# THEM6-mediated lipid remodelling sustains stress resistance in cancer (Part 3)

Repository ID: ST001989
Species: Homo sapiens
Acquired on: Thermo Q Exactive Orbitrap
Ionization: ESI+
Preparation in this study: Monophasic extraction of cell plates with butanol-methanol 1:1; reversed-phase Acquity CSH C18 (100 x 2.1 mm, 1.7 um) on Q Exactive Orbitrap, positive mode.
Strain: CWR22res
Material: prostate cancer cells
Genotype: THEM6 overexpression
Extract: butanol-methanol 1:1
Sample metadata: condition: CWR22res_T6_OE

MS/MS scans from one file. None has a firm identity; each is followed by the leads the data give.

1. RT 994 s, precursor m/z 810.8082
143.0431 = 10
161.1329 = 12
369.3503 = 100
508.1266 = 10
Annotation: Likely formula C55H100O2 ([M+NH4]+, ion C55H104NO2+).
Peaks: 161.1329 C12H17+ | 369.3503 C27H45+
Candidates for C55H100O2 [M+NH4]+, with the chance of each: CCCCCCCCCCCCCCCCCCCCCCCCCCCC(=O)OC1CCC2(C)C(=CCC3C2CCC2(C)C(C(C)CCCC(C)C)CCC32)C1 (0.47) | CCCCCCCCCCCCCCCCCCCCCCCCCC(=O)OC1CCC2(C)C(=CCC3C2CCC2(C)C(C(C)CCC(CC)C(C)C)CCC32)C1 (0.04) | other (0.49)

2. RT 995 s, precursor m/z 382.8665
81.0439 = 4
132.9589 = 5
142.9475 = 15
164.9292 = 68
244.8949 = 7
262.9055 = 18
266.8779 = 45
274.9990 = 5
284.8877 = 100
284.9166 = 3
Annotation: Reads as inorganic or metal-containing ion.

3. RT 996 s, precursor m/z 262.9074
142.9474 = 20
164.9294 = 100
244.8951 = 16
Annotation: Reads as inorganic or metal-containing ion.

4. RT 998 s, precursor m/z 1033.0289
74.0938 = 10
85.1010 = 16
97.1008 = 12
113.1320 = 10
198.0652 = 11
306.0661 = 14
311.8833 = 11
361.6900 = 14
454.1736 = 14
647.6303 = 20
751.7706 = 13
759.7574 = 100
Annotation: Unassigned.

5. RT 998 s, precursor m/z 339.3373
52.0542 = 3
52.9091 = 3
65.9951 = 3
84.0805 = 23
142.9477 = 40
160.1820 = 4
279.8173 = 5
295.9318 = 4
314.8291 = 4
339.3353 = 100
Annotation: Ion formula probably C21H43N2O+. This scan alone may not settle the call.

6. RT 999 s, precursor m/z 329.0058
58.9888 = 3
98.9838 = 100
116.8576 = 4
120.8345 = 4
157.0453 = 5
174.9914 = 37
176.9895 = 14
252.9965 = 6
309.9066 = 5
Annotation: Formula candidates: C9H12N2NaO6P2+ (score 0.10, explains 81%).

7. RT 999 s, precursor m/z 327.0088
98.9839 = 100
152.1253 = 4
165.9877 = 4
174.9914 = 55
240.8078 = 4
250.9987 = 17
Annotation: Ion formula probably C9H19Cl3O4P+.
Candidates for C9H18Cl3O4P [M+H]+, with the chance of each: Tris(2-chloropropyl) phosphate, CC(Cl)COP(=O)(OCC(C)Cl)OCC(C)Cl (0.39) | Tris(1-chloro-2-propyl)phosphate, CC(CCl)OP(=O)(OC(C)CCl)OC(C)CCl (0.17) | bis(1-chloropropan-2-yl) 2-chloropropyl phosphate, CC(Cl)COP(=O)(OC(C)CCl)OC(C)CCl (0.06) | 1-chloropropan-2-yl bis(2-chloropropyl) phosphate, CC(Cl)COP(=O)(OCC(C)Cl)OC(C)CCl (0.04) | Tris(3-chloropropyl) phosphate, O=P(OCCCCl)(OCCCCl)OCCCCl (0.04) | other (0.30)

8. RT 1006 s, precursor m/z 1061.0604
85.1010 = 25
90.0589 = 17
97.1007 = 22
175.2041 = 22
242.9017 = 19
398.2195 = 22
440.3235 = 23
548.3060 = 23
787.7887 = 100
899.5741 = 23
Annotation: Unknown.

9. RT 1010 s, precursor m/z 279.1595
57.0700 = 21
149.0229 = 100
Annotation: [M+H]+ of C16H22O4; a weak lead is Dibutyl phthalate, CCCCOC(=O)c1ccccc1C(=O)OCCCC or something close to it.
Peaks: 57.0700 C4H9+ | 149.0229 C8H5O3+
Candidates for C16H22O4 [M+H]+, with the chance of each: Dibutyl phthalate, CCCCOC(=O)c1ccccc1C(=O)OCCCC (0.55) | Diisobutyl phthalate, CC(C)COC(=O)c1ccccc1C(=O)OCC(C)C (0.11) | other (0.34)

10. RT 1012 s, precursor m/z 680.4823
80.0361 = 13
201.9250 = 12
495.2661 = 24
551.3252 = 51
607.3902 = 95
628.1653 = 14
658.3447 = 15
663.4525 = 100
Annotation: Likely Tris(2,4-di-tert-butylphenyl)phosphate, CC(C)(C)c1ccc(OP(=O)(Oc2ccc(C(C)(C)C)cc2C(C)(C)C)Oc2ccc(C(C)(C)C)cc2C(C)(C)C)c(C(C)(C)C)c1 (C42H63O4P, [M+NH4]+). Likely class: Organic phosphoric acids and derivatives.
Peaks: 495.2661 C30H40O4P+ | 551.3252 C34H48O4P+ | 607.3902 C38H56O4P+ | 663.4525 C42H64O4P+
Candidates for C42H63O4P [M+NH4]+, with the chance of each: Tris(2,4-di-tert-butylphenyl)phosphate, CC(C)(C)c1ccc(OP(=O)(Oc2ccc(C(C)(C)C)cc2C(C)(C)C)Oc2ccc(C(C)(C)C)cc2C(C)(C)C)c(C(C)(C)C)c1 (0.71) | tris(3,5-ditert-butylphenyl) phosphate, CC(C)(C)c1cc(OP(=O)(Oc2cc(C(C)(C)C)cc(C(C)(C)C)c2)Oc2cc(C(C)(C)C)cc(C(C)(C)C)c2)cc(C(C)(C)C)c1 (0.04) | other (0.25)

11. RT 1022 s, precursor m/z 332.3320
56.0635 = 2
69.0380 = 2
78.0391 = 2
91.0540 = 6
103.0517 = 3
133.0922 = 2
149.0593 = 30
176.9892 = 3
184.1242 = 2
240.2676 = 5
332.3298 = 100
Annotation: Ion formula C23H42N+; adduct and structure open.

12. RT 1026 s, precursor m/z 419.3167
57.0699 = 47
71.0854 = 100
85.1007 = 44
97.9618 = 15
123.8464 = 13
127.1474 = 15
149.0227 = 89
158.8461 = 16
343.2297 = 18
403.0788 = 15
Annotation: Formula candidates: C26H43O4+ (score 0.51, explains 65%). The first would be C26H42O4 as [M+H]+. If C26H43O4+: peaks explained: 149.0227 C8H5O3+, 127.1474 C9H19+, 85.1007 C6H13+, 71.0854 C5H11+, 57.0699 C4H9+.

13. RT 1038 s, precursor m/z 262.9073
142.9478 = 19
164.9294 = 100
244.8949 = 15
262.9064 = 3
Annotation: Reads as inorganic or metal-containing ion.

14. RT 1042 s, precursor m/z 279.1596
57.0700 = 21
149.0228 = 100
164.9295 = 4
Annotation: [M+H]+ of C16H22O4; a weak lead is Dibutyl phthalate, CCCCOC(=O)c1ccccc1C(=O)OCCCC or something close to it.
Peaks: 57.0700 C4H9+ | 149.0228 C8H5O3+
Candidates for C16H22O4 [M+H]+, with the chance of each: Dibutyl phthalate, CCCCOC(=O)c1ccccc1C(=O)OCCCC (0.55) | Diisobutyl phthalate, CC(C)COC(=O)c1ccccc1C(=O)OCC(C)C (0.11) | other (0.34)

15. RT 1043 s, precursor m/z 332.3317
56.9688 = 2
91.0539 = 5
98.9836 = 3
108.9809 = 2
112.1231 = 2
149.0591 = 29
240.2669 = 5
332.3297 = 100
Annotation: Ion formula C23H42N+; adduct and structure open.

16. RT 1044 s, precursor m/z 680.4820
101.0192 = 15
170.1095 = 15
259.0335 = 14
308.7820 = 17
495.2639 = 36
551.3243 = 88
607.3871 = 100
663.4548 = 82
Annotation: Likely Tris(2,4-di-tert-butylphenyl)phosphate, CC(C)(C)c1ccc(OP(=O)(Oc2ccc(C(C)(C)C)cc2C(C)(C)C)Oc2ccc(C(C)(C)C)cc2C(C)(C)C)c(C(C)(C)C)c1 (C42H63O4P, [M+NH4]+).
Peaks: 495.2639 C30H40O4P+ | 551.3243 C34H48O4P+ | 607.3871 C38H56O4P+
Candidates for C42H63O4P [M+NH4]+, with the chance of each: Tris(2,4-di-tert-butylphenyl)phosphate, CC(C)(C)c1ccc(OP(=O)(Oc2ccc(C(C)(C)C)cc2C(C)(C)C)Oc2ccc(C(C)(C)C)cc2C(C)(C)C)c(C(C)(C)C)c1 (0.71) | tris(3,5-ditert-butylphenyl) phosphate, CC(C)(C)c1cc(OP(=O)(Oc2cc(C(C)(C)C)cc(C(C)(C)C)c2)Oc2cc(C(C)(C)C)cc(C(C)(C)C)c2)cc(C(C)(C)C)c1 (0.04) | other (0.25)
